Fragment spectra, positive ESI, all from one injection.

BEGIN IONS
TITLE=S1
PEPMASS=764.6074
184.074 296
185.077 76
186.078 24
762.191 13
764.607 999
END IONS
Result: Probably PC 34:0, C42H84NO8P, as [M+H]+. The selected precursor is its M+2 isotope peak. Retention time: 435 s.

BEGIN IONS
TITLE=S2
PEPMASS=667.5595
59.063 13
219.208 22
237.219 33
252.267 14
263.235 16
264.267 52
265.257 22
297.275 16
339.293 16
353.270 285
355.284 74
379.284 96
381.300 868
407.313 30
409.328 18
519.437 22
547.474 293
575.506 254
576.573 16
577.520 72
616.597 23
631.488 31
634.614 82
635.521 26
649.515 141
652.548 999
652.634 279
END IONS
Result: Ion formula probably C39H75N2O6+. This ion alone may not settle the call. Retention time: 476 s.
Peaks:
577.520 C37H69O4+ (C2H6N2O2 lost)
575.506 C37H67O4+ (C2H8N2O2 lost)
547.474 C35H63O4+
381.300 C23H41O4+
379.284 C23H39O4+
355.284 C21H39O4+
353.270 C21H37O4+

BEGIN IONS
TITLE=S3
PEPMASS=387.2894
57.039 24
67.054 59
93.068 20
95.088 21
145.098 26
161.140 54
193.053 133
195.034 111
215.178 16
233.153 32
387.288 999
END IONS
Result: By mass alone: 161.140 C6H17N4O+, 67.054 C5H7+. Formula: undetermined. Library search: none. Retention time: 482 s.

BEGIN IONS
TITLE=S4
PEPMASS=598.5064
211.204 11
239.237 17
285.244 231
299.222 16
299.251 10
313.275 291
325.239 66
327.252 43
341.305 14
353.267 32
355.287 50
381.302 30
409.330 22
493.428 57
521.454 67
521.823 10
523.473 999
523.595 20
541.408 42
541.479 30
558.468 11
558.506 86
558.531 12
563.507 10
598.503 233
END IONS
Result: Losses from the precursor: C2H5NO2 to 523.473. Tentative formulas, best first: C35H68NO6+ 0.16. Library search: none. Retention time: 442 s.

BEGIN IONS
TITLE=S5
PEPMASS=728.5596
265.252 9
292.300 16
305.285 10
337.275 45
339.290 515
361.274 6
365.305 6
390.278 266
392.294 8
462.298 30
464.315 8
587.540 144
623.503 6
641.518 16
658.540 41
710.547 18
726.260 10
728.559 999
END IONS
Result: A weak lead: PE O-36:3, C41H78NO7P, [M+H]+. Retention time: 432 s.
Peaks:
728.559 precursor
587.540 C39H71O3+
462.298 C23H45NO6P+
339.290 C21H39O3+
337.275 C21H37O3+

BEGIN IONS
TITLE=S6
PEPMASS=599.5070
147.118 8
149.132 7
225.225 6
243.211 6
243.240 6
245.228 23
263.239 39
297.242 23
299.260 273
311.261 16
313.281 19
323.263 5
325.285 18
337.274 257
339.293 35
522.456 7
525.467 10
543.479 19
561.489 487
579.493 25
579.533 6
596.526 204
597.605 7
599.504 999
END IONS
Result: Tentative formulas, best first: C36H71O4S+ 0.09. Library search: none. Retention time: 437 s.

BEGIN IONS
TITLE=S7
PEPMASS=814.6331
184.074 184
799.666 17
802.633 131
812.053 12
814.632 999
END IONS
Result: C46H89NO8P+; most likely C46H88NO8P as [M+H]+. No structure assigned. Likely class: Glycerophospholipids. Retention time: 454 s.
Peaks:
814.632 precursor
184.074 C5H15NO4P+

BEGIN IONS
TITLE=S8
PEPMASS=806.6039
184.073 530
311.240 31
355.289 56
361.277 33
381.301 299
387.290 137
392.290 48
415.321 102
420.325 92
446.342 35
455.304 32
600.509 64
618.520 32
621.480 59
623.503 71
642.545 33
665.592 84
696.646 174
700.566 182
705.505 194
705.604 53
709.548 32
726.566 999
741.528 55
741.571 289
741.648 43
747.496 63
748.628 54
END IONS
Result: Ion formula probably C47H85NO7P+. Retention time: 474 s.

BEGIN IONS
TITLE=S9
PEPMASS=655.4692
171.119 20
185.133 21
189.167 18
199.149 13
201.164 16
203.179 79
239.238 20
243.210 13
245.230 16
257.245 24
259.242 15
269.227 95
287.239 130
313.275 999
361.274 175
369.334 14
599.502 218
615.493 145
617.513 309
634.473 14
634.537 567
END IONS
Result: Ion formula probably C37H68O7P+. Retention time: 452 s.

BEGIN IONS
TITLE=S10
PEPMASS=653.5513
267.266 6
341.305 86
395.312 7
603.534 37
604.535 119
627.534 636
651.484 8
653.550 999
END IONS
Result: Likely inorganic or metal-containing ion. Retention time: 422 s.

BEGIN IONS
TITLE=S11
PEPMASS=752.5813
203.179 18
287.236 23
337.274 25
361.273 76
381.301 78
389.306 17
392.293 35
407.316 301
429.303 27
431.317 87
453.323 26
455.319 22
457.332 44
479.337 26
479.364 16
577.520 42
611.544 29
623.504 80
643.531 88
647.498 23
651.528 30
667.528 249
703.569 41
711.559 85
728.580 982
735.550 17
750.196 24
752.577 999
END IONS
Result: Tentative formulas, best first: C47H78NO6+ 0.73. If C47H78NO6+: assigned ions: 711.559 C45H75O6+, 667.528 C43H71O5+, 643.531 C41H71O5+, 623.504 C41H67O4+, 577.520 C37H69O4+, 457.332 C29H45O4+, 431.317 C27H43O4+, 407.316 C25H43O4+, 381.301 C23H41O4+, 361.273 C23H37O3+. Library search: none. Retention time: 486 s.

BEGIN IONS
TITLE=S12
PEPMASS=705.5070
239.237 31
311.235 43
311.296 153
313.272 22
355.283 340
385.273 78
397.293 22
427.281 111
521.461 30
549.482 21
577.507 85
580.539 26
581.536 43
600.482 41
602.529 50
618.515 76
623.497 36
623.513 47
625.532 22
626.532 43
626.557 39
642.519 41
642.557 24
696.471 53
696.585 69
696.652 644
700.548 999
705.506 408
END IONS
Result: Ion formula probably C43H70NaO6+. This ion alone may not settle the call. Much of the strong signal is not assigned to this ion. Retention time: 473 s.

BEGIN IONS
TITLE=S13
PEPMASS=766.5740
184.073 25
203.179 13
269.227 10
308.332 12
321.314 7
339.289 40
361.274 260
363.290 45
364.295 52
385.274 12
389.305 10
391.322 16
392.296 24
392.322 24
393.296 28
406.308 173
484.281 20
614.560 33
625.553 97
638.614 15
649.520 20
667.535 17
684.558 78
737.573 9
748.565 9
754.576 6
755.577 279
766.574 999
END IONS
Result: Ion formula C44H81NO7P+; adduct and structure open. Likely class: Glycerophospholipids. Retention time: 450 s.
Peaks:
766.574 precursor
625.553 C42H73O3+
484.281 C25H43NO6P+
406.308 C21H45NO4P+
392.296 C27H38NO+
391.322 C25H43O3+
385.274 C25H37O3+
363.290 C23H39O3+
361.274 C23H37O3+
339.289 C21H39O3+
308.332 C21H42N+
203.179 C15H23+
184.073 C5H15NO4P+

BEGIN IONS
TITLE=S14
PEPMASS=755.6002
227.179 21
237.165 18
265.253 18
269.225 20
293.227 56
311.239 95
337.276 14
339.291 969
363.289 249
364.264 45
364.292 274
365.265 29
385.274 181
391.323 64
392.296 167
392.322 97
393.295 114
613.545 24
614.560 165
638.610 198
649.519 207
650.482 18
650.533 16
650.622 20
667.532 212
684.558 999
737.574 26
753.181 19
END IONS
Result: Tentative formulas, best first: C41H85N2NaO6P+ 0.10. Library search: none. Retention time: 450 s.

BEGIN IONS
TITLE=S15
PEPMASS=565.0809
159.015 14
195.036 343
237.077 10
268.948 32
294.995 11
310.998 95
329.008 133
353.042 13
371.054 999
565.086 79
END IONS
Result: Formula: undetermined. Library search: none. Retention time: 454 s.

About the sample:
Sample origin: Rattus norvegicus
Preparation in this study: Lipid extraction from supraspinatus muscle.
Study design: Rats received bilateral rotator cuff tears of the supraspinatus muscle. Muscle lipidomes were profiled at 0, 10, 30 and 60 days after surgery to follow changes over time.
Sample metadata: time: 60 days after surgery; material: supraspinatus muscle; health: rotator cuff tear; setting: right shoulder
Project: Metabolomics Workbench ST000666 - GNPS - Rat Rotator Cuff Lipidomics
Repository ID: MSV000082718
